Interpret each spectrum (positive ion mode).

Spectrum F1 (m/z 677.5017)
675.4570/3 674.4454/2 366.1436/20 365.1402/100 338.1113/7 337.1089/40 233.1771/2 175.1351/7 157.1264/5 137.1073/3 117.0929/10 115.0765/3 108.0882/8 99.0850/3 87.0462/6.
Ion formula probably C37H70N2NaO7+. A better scan would help confirm this. Eluted at 9.0 min.

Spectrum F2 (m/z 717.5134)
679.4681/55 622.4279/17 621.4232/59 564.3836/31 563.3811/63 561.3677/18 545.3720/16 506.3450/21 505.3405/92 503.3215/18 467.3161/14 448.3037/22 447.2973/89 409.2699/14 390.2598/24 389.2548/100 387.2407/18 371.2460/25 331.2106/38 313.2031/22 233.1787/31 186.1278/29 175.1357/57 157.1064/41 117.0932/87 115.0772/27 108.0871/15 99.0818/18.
By mass alone: 115.0772 C6H11O2+. Eluted at 9.2 min.

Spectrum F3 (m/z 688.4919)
685.4909/10 680.4775/17 679.4667/37 622.4209/17 621.4240/52 564.3882/16 563.3859/50[C29H55O10+] 561.3568/11 545.3729/12[C29H53O9+] 506.3454/23 505.3375/57[C26H49O9+] 503.3248/15[C26H47O9+] 448.3046/26 447.2999/100[C23H43O8+] 429.2878/11[C23H41O7+] 390.2649/13 389.2566/99[C20H37O7+] 371.2451/25[C20H35O6+] 331.2128/38[C17H31O6+] 313.2063/31 255.1620/12 233.1773/27 186.1261/24 175.1368/53 157.1253/19 157.1066/20 117.0931/95[C6H13O2+] 115.0778/23.
Ion formula probably C37H70NO10+. This ion alone may not settle the call. Eluted at 9.0 min.

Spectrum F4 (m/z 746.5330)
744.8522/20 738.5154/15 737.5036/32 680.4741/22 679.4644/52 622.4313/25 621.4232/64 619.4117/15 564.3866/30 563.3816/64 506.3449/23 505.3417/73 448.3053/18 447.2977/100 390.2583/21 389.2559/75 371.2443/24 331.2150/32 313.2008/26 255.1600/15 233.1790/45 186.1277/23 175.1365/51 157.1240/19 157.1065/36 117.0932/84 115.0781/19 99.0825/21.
By mass alone: 99.0825 C6H11O+. Eluted at 9.4 min.

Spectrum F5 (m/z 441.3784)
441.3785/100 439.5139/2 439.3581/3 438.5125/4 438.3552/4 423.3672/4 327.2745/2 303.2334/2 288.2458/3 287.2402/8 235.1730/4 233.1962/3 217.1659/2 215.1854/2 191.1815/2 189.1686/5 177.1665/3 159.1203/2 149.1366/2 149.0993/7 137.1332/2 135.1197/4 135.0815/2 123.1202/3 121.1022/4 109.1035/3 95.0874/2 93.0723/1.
Ion formula probably C30H49O2+. A better scan would help confirm this. Eluted at 8.9 min.

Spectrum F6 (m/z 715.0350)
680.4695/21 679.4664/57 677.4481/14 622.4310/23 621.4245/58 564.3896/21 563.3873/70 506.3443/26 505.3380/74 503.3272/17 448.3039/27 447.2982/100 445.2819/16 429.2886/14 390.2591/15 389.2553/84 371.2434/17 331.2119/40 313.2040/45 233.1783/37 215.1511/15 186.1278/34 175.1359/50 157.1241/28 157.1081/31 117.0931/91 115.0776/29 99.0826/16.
By mass alone: 117.0931 C6H13O2+. Eluted at 9.2 min.

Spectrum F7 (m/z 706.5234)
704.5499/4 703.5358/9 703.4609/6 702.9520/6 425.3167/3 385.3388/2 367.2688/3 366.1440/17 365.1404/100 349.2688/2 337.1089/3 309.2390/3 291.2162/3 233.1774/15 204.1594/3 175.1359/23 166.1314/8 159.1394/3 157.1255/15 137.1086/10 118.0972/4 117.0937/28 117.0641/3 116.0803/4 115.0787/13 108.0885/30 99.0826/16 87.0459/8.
Ion formula probably C41H73NO6P+. This ion alone may not settle the call. Eluted at 9.2 min.

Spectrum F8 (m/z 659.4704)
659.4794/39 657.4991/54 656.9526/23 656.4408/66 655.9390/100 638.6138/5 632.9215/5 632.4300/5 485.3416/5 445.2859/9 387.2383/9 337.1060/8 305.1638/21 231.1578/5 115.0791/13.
Ion formula probably C34H68NaO10+. This ion alone may not settle the call. Much of the strong signal is not assigned to this ion. Eluted at 9.0 min.

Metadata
Sample origin: Homo sapiens
Mass spectrometer: maXis
Preparation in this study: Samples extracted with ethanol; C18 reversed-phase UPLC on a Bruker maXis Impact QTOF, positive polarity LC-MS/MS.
Method: C18 RP-UPLC maXis Impact positive mode
Material: skin swab
Clinical group: healthy late preterm infant
MassIVE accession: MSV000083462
